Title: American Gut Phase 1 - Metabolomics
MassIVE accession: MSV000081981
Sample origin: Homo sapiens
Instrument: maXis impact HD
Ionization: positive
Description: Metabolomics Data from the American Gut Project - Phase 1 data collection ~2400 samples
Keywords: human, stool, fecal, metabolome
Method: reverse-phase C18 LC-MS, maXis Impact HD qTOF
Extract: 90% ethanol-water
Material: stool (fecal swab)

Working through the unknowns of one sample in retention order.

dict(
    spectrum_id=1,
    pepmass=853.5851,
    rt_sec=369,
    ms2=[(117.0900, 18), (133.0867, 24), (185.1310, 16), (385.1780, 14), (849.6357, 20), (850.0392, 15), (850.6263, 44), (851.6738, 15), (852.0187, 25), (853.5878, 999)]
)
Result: Tentative composition C42H86NaO15+. Another ion of the same compound would help confirm this.

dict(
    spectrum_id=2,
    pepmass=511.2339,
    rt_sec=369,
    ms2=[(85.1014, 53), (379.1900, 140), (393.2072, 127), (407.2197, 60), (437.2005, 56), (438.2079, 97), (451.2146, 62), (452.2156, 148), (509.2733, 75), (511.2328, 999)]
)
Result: Tentative composition C30H31N4O4+.

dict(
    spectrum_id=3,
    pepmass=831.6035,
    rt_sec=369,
    ms2=[(115.0753, 174, "C6H11O2+"), (117.0921, 600, "C6H13O2+"), (118.0935, 172), (175.1334, 999, "C9H19O3+"), (233.1732, 536), (291.2180, 464, "C15H31O5+"), (351.2333, 174, "C24H31O2+"), (407.2949, 172, "C28H39O2+"), (451.2332, 137, "C24H35O8+"), (831.5986, 299, "C42H87O15+ precursor")]
)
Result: Tentative composition C42H87O15+. (p = 0.56).
Ranked candidates for C42H86O15 [M+H]+: 0.39 CC(O)COC(C)COC(C)COC(C)COC(C)COC(C)COC(C)COC(C)COC(C)COC(C)COC(C)COC(C)COC(C)COC(C)CO; 0.09 OCCCOCCCOCCCOCCCOCCCOCCCOCCCOCCCOCCCOCCCOCCCOCCCOCCCOCCCO; 0.52 not listed
